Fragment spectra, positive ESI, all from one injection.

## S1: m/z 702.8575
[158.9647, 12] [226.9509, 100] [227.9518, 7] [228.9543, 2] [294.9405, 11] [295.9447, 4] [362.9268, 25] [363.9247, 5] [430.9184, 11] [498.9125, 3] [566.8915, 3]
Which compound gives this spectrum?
Likely salt cluster ion: C7H14O21P2Na9+. A better scan would help confirm this. Elutes at 683 s.

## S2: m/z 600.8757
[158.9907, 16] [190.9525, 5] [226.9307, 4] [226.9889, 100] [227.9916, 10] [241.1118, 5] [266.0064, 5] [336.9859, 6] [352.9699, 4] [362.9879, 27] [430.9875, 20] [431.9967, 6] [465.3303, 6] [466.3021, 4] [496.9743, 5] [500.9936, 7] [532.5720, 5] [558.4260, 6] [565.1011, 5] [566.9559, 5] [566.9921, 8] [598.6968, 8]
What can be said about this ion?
Likely inorganic or metal-containing ion. A better scan would help confirm this. Elutes at 687 s.

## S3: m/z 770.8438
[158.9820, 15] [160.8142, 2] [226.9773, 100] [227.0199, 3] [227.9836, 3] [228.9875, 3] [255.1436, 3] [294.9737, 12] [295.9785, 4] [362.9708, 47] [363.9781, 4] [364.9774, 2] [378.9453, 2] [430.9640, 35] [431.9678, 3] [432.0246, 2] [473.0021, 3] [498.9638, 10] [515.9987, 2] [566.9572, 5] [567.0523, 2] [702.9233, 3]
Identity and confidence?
Likely salt cluster ion: C11H7O18F6Na10+. A better scan would help confirm this. Elutes at 689 s.

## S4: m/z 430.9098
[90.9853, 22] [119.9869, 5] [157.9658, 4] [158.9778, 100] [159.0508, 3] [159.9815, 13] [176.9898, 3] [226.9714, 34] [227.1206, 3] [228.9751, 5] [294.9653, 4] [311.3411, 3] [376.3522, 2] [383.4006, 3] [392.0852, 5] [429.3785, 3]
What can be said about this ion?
Likely inorganic or metal-containing ion. Elutes at 690 s.

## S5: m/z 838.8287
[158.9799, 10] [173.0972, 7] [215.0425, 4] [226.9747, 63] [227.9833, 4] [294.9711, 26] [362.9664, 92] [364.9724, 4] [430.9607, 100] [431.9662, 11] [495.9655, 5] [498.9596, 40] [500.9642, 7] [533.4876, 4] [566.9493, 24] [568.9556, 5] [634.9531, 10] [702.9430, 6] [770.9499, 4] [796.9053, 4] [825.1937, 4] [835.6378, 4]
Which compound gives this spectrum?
Likely salt cluster ion: C9H8O17F12P2Na7+. A better scan would help confirm this. Elutes at 707 s.

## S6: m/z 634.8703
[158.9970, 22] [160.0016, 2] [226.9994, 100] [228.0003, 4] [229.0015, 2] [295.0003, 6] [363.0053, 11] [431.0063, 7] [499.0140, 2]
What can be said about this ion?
Likely inorganic or metal-containing ion. A better scan would help confirm this. Elutes at 709 s.

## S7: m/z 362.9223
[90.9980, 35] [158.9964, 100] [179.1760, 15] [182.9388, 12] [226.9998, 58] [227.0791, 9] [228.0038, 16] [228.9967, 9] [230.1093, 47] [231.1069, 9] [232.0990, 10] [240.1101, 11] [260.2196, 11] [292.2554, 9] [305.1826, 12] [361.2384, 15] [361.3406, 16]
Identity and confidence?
Likely inorganic or metal-containing ion. A better scan would help confirm this. Elutes at 709 s.

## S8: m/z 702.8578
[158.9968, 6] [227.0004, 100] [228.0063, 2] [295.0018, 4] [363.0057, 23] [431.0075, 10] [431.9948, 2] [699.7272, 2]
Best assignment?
Likely salt cluster ion: C7H14O21P2Na9+. A better scan would help confirm this. Elutes at 717 s.

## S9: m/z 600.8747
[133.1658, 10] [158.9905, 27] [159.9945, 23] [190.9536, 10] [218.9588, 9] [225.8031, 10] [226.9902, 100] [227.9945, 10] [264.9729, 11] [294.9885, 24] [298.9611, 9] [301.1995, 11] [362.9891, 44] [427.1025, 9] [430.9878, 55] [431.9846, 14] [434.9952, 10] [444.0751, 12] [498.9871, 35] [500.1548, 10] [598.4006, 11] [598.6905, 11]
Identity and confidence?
Likely inorganic or metal-containing ion. A better scan would help confirm this. Elutes at 723 s.

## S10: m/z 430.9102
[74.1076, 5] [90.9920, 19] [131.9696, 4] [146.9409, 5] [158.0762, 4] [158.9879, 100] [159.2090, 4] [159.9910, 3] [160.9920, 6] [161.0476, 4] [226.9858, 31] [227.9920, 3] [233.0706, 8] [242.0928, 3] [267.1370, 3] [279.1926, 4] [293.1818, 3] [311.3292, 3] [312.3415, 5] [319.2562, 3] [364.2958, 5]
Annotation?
Likely inorganic or metal-containing ion. A better scan would help confirm this. Elutes at 724 s.

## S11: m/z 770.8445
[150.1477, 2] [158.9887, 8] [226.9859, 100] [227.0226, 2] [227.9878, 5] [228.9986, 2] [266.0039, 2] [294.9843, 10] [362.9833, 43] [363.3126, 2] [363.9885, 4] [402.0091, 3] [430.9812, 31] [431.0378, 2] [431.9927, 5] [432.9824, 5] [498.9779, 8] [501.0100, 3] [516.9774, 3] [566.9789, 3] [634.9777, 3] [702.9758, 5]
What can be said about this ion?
Likely salt cluster ion: C11H7O18F6Na10+. A better scan would help confirm this. Elutes at 724 s.

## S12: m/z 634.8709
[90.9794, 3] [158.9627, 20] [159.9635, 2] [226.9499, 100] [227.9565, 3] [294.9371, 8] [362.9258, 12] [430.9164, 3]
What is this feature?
Likely inorganic or metal-containing ion. Elutes at 742 s.

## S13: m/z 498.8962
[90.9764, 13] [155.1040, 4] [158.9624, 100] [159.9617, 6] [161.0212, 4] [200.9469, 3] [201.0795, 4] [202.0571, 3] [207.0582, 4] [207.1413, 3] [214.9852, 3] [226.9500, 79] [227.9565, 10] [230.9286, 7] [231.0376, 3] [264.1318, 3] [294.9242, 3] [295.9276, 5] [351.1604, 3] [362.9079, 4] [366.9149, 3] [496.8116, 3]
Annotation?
Likely inorganic or metal-containing ion. Elutes at 744 s.

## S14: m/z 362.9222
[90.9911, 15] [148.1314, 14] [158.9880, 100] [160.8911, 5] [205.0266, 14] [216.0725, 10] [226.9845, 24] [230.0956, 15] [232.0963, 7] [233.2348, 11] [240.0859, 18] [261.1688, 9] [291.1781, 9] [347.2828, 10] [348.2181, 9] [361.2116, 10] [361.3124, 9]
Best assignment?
Likely inorganic or metal-containing ion. A better scan would help confirm this. Elutes at 745 s.

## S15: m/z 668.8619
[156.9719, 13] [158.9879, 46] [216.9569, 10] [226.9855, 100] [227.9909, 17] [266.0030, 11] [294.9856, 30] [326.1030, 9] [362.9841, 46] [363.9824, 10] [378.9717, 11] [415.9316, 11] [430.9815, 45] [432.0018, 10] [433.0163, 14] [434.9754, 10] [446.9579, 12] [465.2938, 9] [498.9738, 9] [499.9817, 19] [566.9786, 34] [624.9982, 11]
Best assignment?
Likely inorganic or metal-containing ion. A better scan would help confirm this. Elutes at 745 s.

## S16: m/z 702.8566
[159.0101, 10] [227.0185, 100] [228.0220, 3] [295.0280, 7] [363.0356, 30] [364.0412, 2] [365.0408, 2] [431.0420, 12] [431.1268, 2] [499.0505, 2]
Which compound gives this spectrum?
Likely salt cluster ion: C7H14O21P2Na9+. A better scan would help confirm this. Elutes at 752 s.

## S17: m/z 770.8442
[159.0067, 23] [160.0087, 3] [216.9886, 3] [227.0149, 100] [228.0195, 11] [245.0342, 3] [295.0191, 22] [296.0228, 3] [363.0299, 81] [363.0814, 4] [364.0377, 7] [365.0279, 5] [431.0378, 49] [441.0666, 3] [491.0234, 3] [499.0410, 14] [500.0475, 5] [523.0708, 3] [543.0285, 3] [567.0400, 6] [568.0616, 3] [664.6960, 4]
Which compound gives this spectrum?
Likely salt cluster ion: C11H7O18F6Na10+. A better scan would help confirm this. Elutes at 756 s.

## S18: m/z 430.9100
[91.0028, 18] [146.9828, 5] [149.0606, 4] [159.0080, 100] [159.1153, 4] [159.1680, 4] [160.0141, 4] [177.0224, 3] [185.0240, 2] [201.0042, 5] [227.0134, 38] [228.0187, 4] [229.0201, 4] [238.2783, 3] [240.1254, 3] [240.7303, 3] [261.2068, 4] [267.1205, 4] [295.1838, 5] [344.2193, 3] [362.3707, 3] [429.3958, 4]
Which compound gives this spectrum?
Likely inorganic or metal-containing ion. A better scan would help confirm this. Elutes at 758 s.

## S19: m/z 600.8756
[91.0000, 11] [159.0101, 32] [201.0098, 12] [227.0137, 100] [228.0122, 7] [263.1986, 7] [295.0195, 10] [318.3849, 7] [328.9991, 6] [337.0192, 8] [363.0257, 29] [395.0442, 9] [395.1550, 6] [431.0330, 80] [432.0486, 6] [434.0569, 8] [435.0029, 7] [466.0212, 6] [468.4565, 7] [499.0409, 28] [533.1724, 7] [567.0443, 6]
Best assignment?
Likely inorganic or metal-containing ion. A better scan would help confirm this. Elutes at 758 s.

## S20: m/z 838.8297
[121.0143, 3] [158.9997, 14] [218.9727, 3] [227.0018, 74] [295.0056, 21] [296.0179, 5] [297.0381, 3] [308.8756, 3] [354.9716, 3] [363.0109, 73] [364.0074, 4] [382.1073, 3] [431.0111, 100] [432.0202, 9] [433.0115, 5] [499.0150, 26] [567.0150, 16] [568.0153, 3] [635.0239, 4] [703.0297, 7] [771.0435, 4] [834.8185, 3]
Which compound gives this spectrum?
Likely salt cluster ion: C9H8O17F12P2Na7+. A better scan would help confirm this. Elutes at 772 s.

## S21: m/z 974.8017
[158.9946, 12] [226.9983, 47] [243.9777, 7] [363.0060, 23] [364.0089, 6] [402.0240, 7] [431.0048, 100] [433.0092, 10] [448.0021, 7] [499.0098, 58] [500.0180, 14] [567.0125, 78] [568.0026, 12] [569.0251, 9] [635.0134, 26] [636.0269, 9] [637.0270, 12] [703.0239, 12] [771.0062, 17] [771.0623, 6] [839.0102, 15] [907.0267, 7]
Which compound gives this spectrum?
Likely salt cluster ion: C11H13N2O29Na13K+. A better scan would help confirm this. Elutes at 775 s.

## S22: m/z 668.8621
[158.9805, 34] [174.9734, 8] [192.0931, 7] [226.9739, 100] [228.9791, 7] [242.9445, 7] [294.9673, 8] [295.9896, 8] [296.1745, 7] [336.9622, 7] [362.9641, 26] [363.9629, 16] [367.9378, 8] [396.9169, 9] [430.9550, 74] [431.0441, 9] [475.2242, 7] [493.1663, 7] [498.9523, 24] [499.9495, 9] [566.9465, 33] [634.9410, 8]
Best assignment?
Likely inorganic or metal-containing ion. A better scan would help confirm this. Elutes at 778 s.

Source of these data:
Study organism: Scleractinia
Acquired on: maXis
Preparation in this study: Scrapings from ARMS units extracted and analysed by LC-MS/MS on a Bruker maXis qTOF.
Material: ARMS unit scrapings
Setting: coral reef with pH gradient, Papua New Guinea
Method: maXis qTOF LC-MS
Study: Papua New Guinea pH gradient ARMS
Keywords: marine, coral, ARMS
